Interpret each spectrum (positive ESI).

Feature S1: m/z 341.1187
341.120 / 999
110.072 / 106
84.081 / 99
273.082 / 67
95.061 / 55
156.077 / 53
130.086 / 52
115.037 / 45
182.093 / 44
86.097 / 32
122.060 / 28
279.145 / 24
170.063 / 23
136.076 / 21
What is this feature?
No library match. Formula: undetermined. Small ions: 156.077 C6H10N3O2+, 130.086 C6H12NO2+, 110.072 C5H8N3+, 95.061 C5H7N2+, 86.097 C5H12N+, 84.081 C5H10N+. Commonly read as 110.072 (histidine immonium), 86.097 (leucine or isoleucine immonium), 84.081 (lysine or pipecolate immonium), though other structures fit. RT = 0.7 min

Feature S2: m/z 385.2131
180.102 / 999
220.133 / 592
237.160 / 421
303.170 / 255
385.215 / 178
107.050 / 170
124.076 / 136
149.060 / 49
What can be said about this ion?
Tentative composition C22H29N2O4+. A better scan would help confirm this. Estimated probability 0.88. RT = 4.9 min.
Fragment ions: 385.215 C22H29N2O4+ precursor; 303.170 C17H23N2O3+ loss of C5H6O; 237.160 C13H21N2O2+ loss of C9H8O2; 220.133 C13H18NO2+ loss of C9H11NO2; 180.102 C10H14NO2+; 149.060 C9H9O2+; 124.076 C7H10NO+; 107.050 C7H7O+

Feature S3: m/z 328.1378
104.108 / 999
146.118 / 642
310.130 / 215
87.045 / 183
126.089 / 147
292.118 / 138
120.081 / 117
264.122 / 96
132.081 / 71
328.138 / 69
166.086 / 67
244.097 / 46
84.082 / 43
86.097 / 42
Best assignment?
Tentative composition C13H23NNaO7+. This ion alone may not settle the call. Estimated probability 0.77. RT = 0.7 min.
Fragment ions: 328.138 C13H23NNaO7+ precursor; 264.122 C12H19NNaO4+ loss of CH2O2 + H2O; 166.086 C9H12NO2+ loss of C4H11NaO5; 146.118 C7H16NO2+ loss of C6H7NaO5; 132.081 C9H10N+ loss of C4H13NaO7; 126.089 C5H13NNaO+; 120.081 C8H10N+; 104.108 C5H14NO+; 87.045 C4H7O2+; 86.097 C5H12N+; 84.082 C5H10N+

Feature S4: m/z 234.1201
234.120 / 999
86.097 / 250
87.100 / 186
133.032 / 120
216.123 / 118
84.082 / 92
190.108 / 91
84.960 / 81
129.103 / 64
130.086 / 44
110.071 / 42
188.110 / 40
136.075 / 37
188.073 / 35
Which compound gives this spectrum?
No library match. Formula: undetermined. Small ions: 130.086 C6H12NO2+, 129.103 C6H13N2O+, 110.071 C5H8N3+, 86.097 C5H12N+, 84.082 C5H10N+. Commonly read as 110.071 (histidine immonium), 86.097 (leucine or isoleucine immonium), 84.082 (lysine or pipecolate immonium), though other structures fit. RT = 0.5 min

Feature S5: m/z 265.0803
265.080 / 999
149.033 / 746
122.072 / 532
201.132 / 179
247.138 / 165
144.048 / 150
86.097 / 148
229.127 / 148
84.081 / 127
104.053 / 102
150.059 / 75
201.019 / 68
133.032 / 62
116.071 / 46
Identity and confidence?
Tentatively Thymidine, Cc1cn(C2CC(O)C(CO)O2)c(=O)[nH]c1=O or a related isomer (C10H14N2O5, [M+Na]+). RT = 0.6 min

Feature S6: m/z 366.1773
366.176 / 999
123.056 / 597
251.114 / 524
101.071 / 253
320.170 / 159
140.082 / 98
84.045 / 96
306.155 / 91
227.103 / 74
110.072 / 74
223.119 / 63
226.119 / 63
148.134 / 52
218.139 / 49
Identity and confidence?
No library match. Ranked ion formulas (unconfirmed): C16H24N5O5+ (86% of fragment height). The first would be C16H23N5O5 as [M+H]+. Under C16H24N5O5+: fragment formulas: 251.114 C11H15N4O3+, 227.103 C10H15N2O4+, 226.119 C10H16N3O3+, 223.119 C10H15N4O2+, 218.139 C10H20NO4+, 148.134 C7H18NO2+, 140.082 C6H10N3O+, 123.056 C6H7N2O+, 110.072 C5H8N3+, 101.071 C4H9N2O+, 84.045 C4H6NO+. RT = 0.6 min

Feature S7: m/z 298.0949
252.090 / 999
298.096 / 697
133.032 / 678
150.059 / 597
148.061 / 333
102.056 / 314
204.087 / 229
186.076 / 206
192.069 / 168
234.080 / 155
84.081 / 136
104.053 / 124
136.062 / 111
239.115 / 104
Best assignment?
Tentative composition C10H20NO7S+. Estimated probability 0.67. RT = 0.5 min.
Candidates for C10H19NO7S [M+H]+, with the chance of each: CSCCC(NC(=O)C(O)C(O)C(O)CO)C(=O)O (in silico), p=0.17; none of these, p=0.83
Fragment ions: 298.096 C10H20NO7S+ precursor; 252.090 C9H18NO5S+ loss of CH2O2; 234.080 C9H16NO4S+ loss of CH2O2 + H2O; 204.087 C8H14NO5+ loss of C2H6O2S; 192.069 C7H14NO3S+ loss of C3H6O4; 186.076 C8H12NO4+ loss of C2H8O3S; 150.059 C5H12NO2S+ loss of C5H8O5; 148.061 C5H10NO4+ loss of C5H10O3S; 133.032 C5H9O2S+ loss of C5H11NO5; 104.053 C4H10NS+ loss of C6H10O7; 102.056 C4H8NO2+ loss of C6H12O5S; 84.081 C5H10N+

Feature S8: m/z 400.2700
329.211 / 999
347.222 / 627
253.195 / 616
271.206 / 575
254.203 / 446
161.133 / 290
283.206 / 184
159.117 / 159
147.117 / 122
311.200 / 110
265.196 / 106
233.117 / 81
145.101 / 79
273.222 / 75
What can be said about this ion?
Tentatively CC12CCC(O)CC1CCC1C2C(O)CC2(C)C1CCC2(O)C(O)C(=O)O or a related isomer (C21H34O6, [M+NH4]+). Class: Steroids and steroid derivatives. Estimated probability 0.52. RT = 5.4 min.
Candidates for C21H34O6 [M+NH4]+, with the chance of each: CC12CCC(O)CC1CCC1C2C(O)CC2(C)C1CCC2(O)C(O)C(=O)O, p=0.37; none of these, p=0.63
Fragment ions: 347.222 C21H31O4+ loss of 2 H2O + NH3; 329.211 C21H29O3+ loss of H9NO3; 311.200 C21H27O2+ loss of H11NO4; 283.206 C20H27O+ loss of CH11NO5; 273.222 C19H29O+ loss of C2H9NO5; 271.206 C19H27O+ loss of C2H11NO5; 265.196 C20H25+ loss of CH13NO6; 254.203 C19H26+•; 253.195 C19H25+ loss of C2H13NO6; 161.133 C12H17+; 159.117 C12H15+; 147.117 C11H15+; 145.101 C11H13+

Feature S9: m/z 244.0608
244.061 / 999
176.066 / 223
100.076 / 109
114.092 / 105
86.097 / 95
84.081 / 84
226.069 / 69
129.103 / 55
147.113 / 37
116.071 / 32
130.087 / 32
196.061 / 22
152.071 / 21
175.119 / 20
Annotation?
Ion C8H15NNaO4S+, likely [M+Na]+ of C8H15NO4S; structure open. Class: Carboxylic acids and derivatives. This ion alone may not settle the call. Estimated probability 0.92. RT = 0.6 min.
Fragment ions: 244.061 C8H15NNaO4S+ precursor; 152.071 C8H10NO2+ loss of H5NaO2S; 130.087 C6H12NO2+ loss of C2H3NaO2S; 116.071 C5H10NO2+ loss of C3H5NaO2S; 114.092 C6H12NO+ loss of C2H3NaO3S; 100.076 C5H10NO+ loss of C3H5NaO3S; 86.097 C5H12N+ loss of C3H3NaO4S; 84.081 C5H10N+ loss of C3H5NaO4S

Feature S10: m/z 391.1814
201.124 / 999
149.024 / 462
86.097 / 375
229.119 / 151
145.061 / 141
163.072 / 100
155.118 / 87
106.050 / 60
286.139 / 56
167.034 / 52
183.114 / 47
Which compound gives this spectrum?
Ion C15H27N4O8+, likely [M+H]+ of C15H26N4O8; structure open. Estimated probability 0.76. RT = 0.6 min.
Candidates for C15H26N4O8 [M+H]+, with the chance of each: CCC(C)C(NC(=O)C(N)CC(=O)O)C(=O)NCC(=O)NC(CO)C(=O)O (in silico), p=0.07; CC(C)CC(NC(=O)C(N)CC(=O)O)C(=O)NCC(=O)NC(CO)C(=O)O (in silico), p=0.03; none of these, p=0.90
Fragment ions: 286.139 C12H20N3O5+ loss of C3H7NO3; 229.119 C10H17N2O4+ loss of C5H10N2O4; 201.124 C9H17N2O3+ loss of C6H10N2O5; 183.114 C9H15N2O2+; 167.034 C8H7O4+; 163.072 C5H11N2O4+; 155.118 C8H15N2O+; 149.024 C8H5O3+; 145.061 C5H9N2O3+; 106.050 C3H8NO3+; 86.097 C5H12N+

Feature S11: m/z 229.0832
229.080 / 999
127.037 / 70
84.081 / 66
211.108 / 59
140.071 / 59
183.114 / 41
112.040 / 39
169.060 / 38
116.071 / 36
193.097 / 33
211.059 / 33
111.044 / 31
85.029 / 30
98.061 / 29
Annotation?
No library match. Formula: undetermined. Small ions: 140.071 C7H10NO2+, 116.071 C5H10NO2+, 112.040 C5H6NO2+, 111.044 C6H7O2+, 98.061 C5H8NO+, 85.029 C4H5O2+, 84.081 C5H10N+. Commonly read as 84.081 (lysine or pipecolate immonium), though other structures fit. RT = 0.5 min

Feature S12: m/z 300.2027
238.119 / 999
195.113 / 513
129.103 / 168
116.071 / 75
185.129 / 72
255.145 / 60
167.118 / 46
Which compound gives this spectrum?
Tentative composition C12H30NO7+. The call may need more than this one scan. Much of the strong signal is not assigned to this ion. RT = 0.7 min

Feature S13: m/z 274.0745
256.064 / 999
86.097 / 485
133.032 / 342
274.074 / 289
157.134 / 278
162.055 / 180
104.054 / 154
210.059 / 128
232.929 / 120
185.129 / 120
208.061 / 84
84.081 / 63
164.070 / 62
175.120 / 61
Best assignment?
Ion C11H16NO5S+, likely [M+H]+ of C11H15NO5S; structure open. Estimated probability 0.86. RT = 0.7 min.
Candidates for C11H15NO5S [M+H]+, with the chance of each: CSCCC(NC(=O)c1ccc(CO)o1)C(=O)O (in silico), p=0.16; none of these, p=0.84
Fragment ions: 274.074 C11H16NO5S+ precursor; 256.064 C11H14NO4S+ loss of H2O; 210.059 C10H12NO2S+ loss of CH2O2 + H2O; 208.061 C10H10NO4+ loss of CH6OS; 164.070 C9H10NO2+ loss of C2H6O3S; 162.055 C9H8NO2+ loss of C2H8O3S; 133.032 C5H9O2S+ loss of C6H7NO3; 104.054 C4H10NS+ loss of C7H6O5; 86.097 C5H12N+ loss of C6H4O5S; 84.081 C5H10N+ loss of C6H6O5S

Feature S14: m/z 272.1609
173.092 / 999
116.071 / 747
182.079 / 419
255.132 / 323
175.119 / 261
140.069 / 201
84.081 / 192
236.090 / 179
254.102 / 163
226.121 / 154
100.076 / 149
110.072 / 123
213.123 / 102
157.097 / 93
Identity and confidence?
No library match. Formula: undetermined. Small ions: 173.092 C7H13N2O3+, 116.071 C5H10NO2+, 110.072 C5H8N3+, 100.076 C5H10NO+, 84.081 C5H10N+. Commonly read as 84.081 (lysine or pipecolate immonium), though other structures fit. RT = 0.4 min

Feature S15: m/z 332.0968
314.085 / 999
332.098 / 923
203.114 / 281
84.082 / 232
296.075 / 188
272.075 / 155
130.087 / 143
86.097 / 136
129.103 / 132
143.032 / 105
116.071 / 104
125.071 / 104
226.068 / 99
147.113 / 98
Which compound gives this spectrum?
Tentatively CC(=O)NC1CC(O)(C(=O)O)OC(C(O)C(O)CO)C1O or a related isomer (C11H19NO9, [M+Na]+). Estimated probability 0.50. RT = 0.4 min.
Candidates for C11H19NO9 [M+Na]+, with the chance of each: N-acetylneuraminate, CC(=O)NC1C(O)CC(O)(C(=O)O)OC1C(O)C(O)CO, p=0.28; CC(=O)NC(O)(CC(=O)C(=O)O)CC(O)C(O)C(O)CO, p=0.08; CC(=O)N(O)C1C(O)CC(O)(C(=O)O)OC1CC(O)CO, p=0.07; CC(=O)NC1CC(O)(C(=O)O)OC(C(O)C(O)CO)C1O, p=0.07; none of these, p=0.50
Fragment ions: 332.098 C11H19NNaO9+ precursor; 314.085 C11H17NNaO8+ loss of H2O; 272.075 C9H15NNaO7+ loss of C2H4O2; 226.068 C8H13NNaO5+ loss of C3H6O4; 143.032 C4H8NaO4+ loss of C7H11NO5; 130.087 C6H12NO2+; 116.071 C5H10NO2+; 86.097 C5H12N+; 84.082 C5H10N+

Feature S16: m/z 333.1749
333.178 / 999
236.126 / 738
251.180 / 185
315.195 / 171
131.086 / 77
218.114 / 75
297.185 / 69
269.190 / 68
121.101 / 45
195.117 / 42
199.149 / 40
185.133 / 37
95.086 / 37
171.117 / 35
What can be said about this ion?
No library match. Formula: undetermined. Small ions: 131.086 C10H11+, 121.101 C9H13+. RT = 5.3 min

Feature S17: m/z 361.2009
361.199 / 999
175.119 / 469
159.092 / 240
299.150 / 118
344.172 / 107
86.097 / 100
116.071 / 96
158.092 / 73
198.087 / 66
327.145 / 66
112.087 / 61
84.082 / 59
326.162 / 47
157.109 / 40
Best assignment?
Tentatively tryptophylarginine, NC(N)=NCCCC(NC(=O)C(N)Cc1c[nH]c2ccccc12)C(=O)O or a related isomer (C17H24N6O3, [M+H]+). Class: Carboxylic acids and derivatives. Estimated probability 0.51. RT = 0.7 min.
Candidates for C17H24N6O3 [M+H]+, with the chance of each: N=C(N)NCCCC(N)C(=O)NC(Cc1c[nH]c2ccccc12)C(=O)O, p=0.23; tryptophylarginine, NC(N)=NCCCC(NC(=O)C(N)Cc1c[nH]c2ccccc12)C(=O)O, p=0.16; NC(N)=NCCCC(N)C(=O)OC(=O)C(N)Cc1c[nH]c2ccccc12, p=0.09; none of these, p=0.52
Fragment ions: 361.199 C17H25N6O3+ precursor; 344.172 C17H22N5O3+ loss of NH3; 326.162 C17H20N5O2+ loss of H2O + NH3; 299.150 C16H19N4O2+ loss of CH6N2O; 198.087 C8H12N3O3+ loss of C9H13N3; 175.119 C6H15N4O2+ loss of C11H10N2O; 159.092 C10H11N2+; 158.092 C6H12N3O2+; 157.109 C6H13N4O+; 116.071 C5H10NO2+; 112.087 C5H10N3+; 86.097 C5H12N+; 84.082 C5H10N+

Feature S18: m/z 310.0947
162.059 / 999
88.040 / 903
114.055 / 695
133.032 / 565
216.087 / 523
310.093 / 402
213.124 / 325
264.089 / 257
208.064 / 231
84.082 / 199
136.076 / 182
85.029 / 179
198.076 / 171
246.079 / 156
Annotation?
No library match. Ranked ion formulas (unconfirmed): C11H20NO7S+ (79% of fragment height). Losses from the precursor: CH2O2 to 264.089, CH2O2 + H2O to 246.079. Small ions: 136.076 C8H10NO+, 114.055 C5H8NO2+, 88.040 C3H6NO2+, 85.029 C4H5O2+, 84.082 C5H10N+. Commonly read as 136.076 (tyrosine immonium), 84.082 (lysine or pipecolate immonium), though other structures fit. RT = 0.6 min

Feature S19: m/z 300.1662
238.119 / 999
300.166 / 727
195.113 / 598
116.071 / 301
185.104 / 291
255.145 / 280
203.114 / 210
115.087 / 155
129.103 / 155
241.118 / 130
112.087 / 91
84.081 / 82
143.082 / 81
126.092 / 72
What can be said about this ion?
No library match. Ranked ion formulas (unconfirmed): C12H22N5O4+ (100% of fragment height). Losses from the precursor: CH3NO to 255.145. Small ions: 143.082 C6H11N2O2+, 129.103 C6H13N2O+, 115.087 C5H11N2O+, 112.087 C5H10N3+, 84.081 C5H10N+. RT = 0.6 min

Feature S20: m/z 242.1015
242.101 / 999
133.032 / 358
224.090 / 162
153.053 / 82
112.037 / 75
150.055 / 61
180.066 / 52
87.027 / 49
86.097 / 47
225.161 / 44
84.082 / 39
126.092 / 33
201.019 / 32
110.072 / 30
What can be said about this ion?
Tentative composition C9H17NNaO5+. RT = 0.7 min

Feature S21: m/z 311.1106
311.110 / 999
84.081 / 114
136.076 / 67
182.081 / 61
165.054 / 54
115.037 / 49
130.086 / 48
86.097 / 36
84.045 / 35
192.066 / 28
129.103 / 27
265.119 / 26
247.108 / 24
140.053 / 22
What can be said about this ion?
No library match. Ranked ion formulas (unconfirmed): C11H15N6O5+ (81% of fragment height). Small ions: 136.076 C8H10NO+, 129.103 C6H13N2O+, 86.097 C5H12N+, 84.081 C5H10N+, 84.045 C4H6NO+. Commonly read as 136.076 (tyrosine immonium), 86.097 (leucine or isoleucine immonium), 84.081 (lysine or pipecolate immonium), though other structures fit. RT = 0.7 min

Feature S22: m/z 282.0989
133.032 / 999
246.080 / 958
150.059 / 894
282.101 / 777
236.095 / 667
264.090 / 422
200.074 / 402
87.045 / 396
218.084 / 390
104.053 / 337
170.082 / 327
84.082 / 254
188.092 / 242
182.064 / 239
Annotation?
Tentative composition C10H20NO6S+. Estimated probability 0.73. RT = 0.5 min.
Fragment ions: 282.101 C10H20NO6S+ precursor; 264.090 C10H18NO5S+ loss of H2O; 246.080 C10H16NO4S+ loss of 2 H2O; 236.095 C9H18NO4S+ loss of CH2O2; 218.084 C9H16NO3S+ loss of CH2O2 + H2O; 200.074 C9H14NO2S+ loss of CH6O4; 188.092 C8H14NO4+ loss of C2H6O2S; 182.064 C9H12NOS+ loss of CH8O5; 170.082 C8H12NO3+ loss of C2H8O3S; 150.059 C5H12NO2S+ loss of C5H8O4; 133.032 C5H9O2S+ loss of C5H11NO4; 104.053 C4H10NS+ loss of C6H10O6; 87.045 C4H7O2+ loss of C6H13NO4S; 84.082 C5H10N+ loss of C5H10O6S

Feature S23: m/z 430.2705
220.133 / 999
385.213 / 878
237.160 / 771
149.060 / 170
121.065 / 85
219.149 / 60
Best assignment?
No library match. Ranked ion formulas (unconfirmed): C24H36N3O4+ (95% of fragment height). The first would be C24H35N3O4 as [M+H]+. Under C24H36N3O4+: assigned ions: 385.213 C22H29N2O4+, 237.160 C13H21N2O2+, 220.133 C13H18NO2+, 219.149 C13H19N2O+, 149.060 C9H9O2+, 121.065 C8H9O+. Losses from the precursor: C2H7N to 385.213. RT = 5.3 min

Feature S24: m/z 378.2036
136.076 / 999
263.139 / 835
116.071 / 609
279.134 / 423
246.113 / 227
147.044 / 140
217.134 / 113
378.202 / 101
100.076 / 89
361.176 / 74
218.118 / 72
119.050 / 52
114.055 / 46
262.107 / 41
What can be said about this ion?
Tentatively Val-Tyr-Pro, CC(C)C(N)C(=O)NC(Cc1ccc(O)cc1)C(=O)N1CCCC1C(=O)O or a related isomer (C19H27N3O5, [M+H]+). Class: Carboxylic acids and derivatives. Estimated probability 0.52. RT = 3.0 min.
Candidates for C19H27N3O5 [M+H]+, with the chance of each: Val-Tyr-Pro, CC(C)C(N)C(=O)NC(Cc1ccc(O)cc1)C(=O)N1CCCC1C(=O)O, p=0.13; NCCCCC(=O)NC(Cc1ccc(O)cc1)C(=O)N1CCCC1C(=O)O (in silico), p=0.11; Tyr-Val-Pro, CC(C)C(NC(=O)C(N)Cc1ccc(O)cc1)C(=O)N1CCCC1C(=O)O, p=0.07; none of these, p=0.69
Fragment ions: 378.202 C19H28N3O5+ precursor; 361.176 C19H25N2O5+ loss of NH3; 279.134 C14H19N2O4+ loss of C5H9NO; 263.139 C14H19N2O3+ loss of C5H9NO2; 262.107 C14H16NO4+ loss of C5H12N2O; 246.113 C14H16NO3+ loss of C5H12N2O2; 218.118 C13H16NO2+ loss of C6H12N2O3; 217.134 C13H17N2O+ loss of C6H11NO4; 147.044 C9H7O2+; 136.076 C8H10NO+; 119.050 C8H7O+; 116.071 C5H10NO2+; 114.055 C5H8NO2+; 100.076 C5H10NO+

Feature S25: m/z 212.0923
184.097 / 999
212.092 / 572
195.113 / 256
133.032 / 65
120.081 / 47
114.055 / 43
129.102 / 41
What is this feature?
Tentative composition C10H14NO4+. The call may need more than this one scan. Estimated probability 0.69. RT = 0.8 min.
Fragment ions: 212.092 C10H14NO4+ precursor; 184.097 C9H14NO3+ loss of CO; 120.081 C8H10N+ loss of C2H4O4; 114.055 C5H8NO2+ loss of C5H6O2

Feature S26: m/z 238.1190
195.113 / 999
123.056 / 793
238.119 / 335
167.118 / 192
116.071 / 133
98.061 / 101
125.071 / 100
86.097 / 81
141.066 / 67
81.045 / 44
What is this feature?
Ion C11H16N3O3+, likely [M+H]+ of C11H15N3O3; structure open. Class: Carboxylic acids and derivatives. Estimated probability 0.81. RT = 0.6 min.
Candidates for C11H15N3O3 [M+H]+, with the chance of each: O=C(O)C1CCCN1C(=O)CCc1c[nH]cn1 (in silico), p=0.20; none of these, p=0.80
Fragment ions: 238.119 C11H16N3O3+ precursor; 195.113 C10H15N2O2+ loss of HNCO; 167.118 C9H15N2O+ loss of C2HNO2; 141.066 C6H9N2O2+ loss of C5H7NO; 125.071 C6H9N2O+ loss of C5H7NO2; 123.056 C6H7N2O+ loss of C5H9NO2; 116.071 C5H10NO2+ loss of C6H6N2O; 98.061 C5H8NO+ loss of C6H8N2O2; 86.097 C5H12N+ loss of C6H4N2O3; 81.045 C4H5N2+ loss of C7H11NO3

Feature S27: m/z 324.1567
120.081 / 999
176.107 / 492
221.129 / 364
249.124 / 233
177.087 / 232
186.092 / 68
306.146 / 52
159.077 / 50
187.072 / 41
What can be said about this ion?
Tentatively Phe-Thr-Gly, CC(O)C(NC(=O)C(N)Cc1ccccc1)C(=O)NCC(=O)O or a related isomer (C15H21N3O5, [M+H]+). Estimated probability 0.54. RT = 0.8 min.
Candidates for C15H21N3O5 [M+H]+, with the chance of each: Phe-Thr-Gly, CC(O)C(NC(=O)C(N)Cc1ccccc1)C(=O)NCC(=O)O, p=0.54; none of these, p=0.46
Fragment ions: 306.146 C15H20N3O4+ loss of H2O; 249.124 C13H17N2O3+ loss of C2H5NO2; 221.129 C12H17N2O2+ loss of C3H5NO3; 187.072 C7H11N2O4+ loss of C8H11NO; 186.092 C12H12NO+ loss of C3H10N2O4; 177.087 C6H13N2O4+ loss of C9H9NO; 176.107 C11H14NO+ loss of C4H8N2O4; 159.077 C6H11N2O3+ loss of C9H11NO2; 120.081 C8H10N+

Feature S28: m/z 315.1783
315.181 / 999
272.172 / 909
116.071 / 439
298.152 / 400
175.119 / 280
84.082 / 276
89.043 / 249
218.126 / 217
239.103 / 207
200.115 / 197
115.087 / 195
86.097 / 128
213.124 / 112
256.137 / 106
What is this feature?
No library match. Ranked ion formulas (unconfirmed): C12H23N6O4+ (84% of fragment height). The first would be C12H22N6O4 as [M+H]+. Under C12H23N6O4+: fragment formulas: 298.152 C12H20N5O4+, 272.172 C11H22N5O3+, 218.126 C7H16N5O3+, 213.124 C10H17N2O3+, 200.115 C7H14N5O2+, 175.119 C6H15N4O2+, 116.071 C5H10NO2+, 115.087 C5H11N2O+, 86.097 C5H12N+, 84.082 C5H10N+. Losses from the precursor: NH3 to 298.152, HNCO to 272.172. RT = 0.6 min

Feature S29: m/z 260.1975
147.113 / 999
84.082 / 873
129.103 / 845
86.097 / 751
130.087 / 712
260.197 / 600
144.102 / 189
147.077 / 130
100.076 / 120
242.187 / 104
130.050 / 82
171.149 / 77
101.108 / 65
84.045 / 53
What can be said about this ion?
Ion C12H26N3O3+, likely [M+H]+ of C12H25N3O3; structure open. Class: Carboxylic acids and derivatives. Estimated probability 0.98. RT = 0.4 min.
Candidates for C12H25N3O3 [M+H]+, with the chance of each: isoleucyl-lysine, CCC(C)C(N)C(=O)NC(CCCCN)C(=O)O, p=0.20; leucyllysine, CC(C)CC(N)C(=O)NC(CCCCN)C(=O)O, p=0.12; none of these, p=0.68
Fragment ions: 260.197 C12H26N3O3+ precursor; 242.187 C12H24N3O2+ loss of H2O; 171.149 C9H19N2O+ loss of C3H7NO2; 147.113 C6H15N2O2+ loss of C6H11NO; 147.077 C5H11N2O3+ loss of C7H15N; 144.102 C7H14NO2+ loss of C5H12N2O; 130.087 C6H12NO2+ loss of C6H14N2O; 130.050 C5H8NO3+ loss of C7H18N2; 129.103 C6H13N2O+ loss of C6H13NO2; 101.108 C5H13N2+ loss of C7H13NO3; 100.076 C5H10NO+ loss of C7H16N2O2; 86.097 C5H12N+ loss of C7H14N2O3; 84.082 C5H10N+ loss of C7H16N2O3; 84.045 C4H6NO+ loss of C8H20N2O2

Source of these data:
Organism or sample type: Mus musculus
Acquired on: Q Exactive
Study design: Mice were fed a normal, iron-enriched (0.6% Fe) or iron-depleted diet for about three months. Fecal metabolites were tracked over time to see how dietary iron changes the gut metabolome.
Sample: material: feces; extract: methanol-water (4:1); health: healthy; method: C18 reverse phase, positive ESI, Q Exactive
Title: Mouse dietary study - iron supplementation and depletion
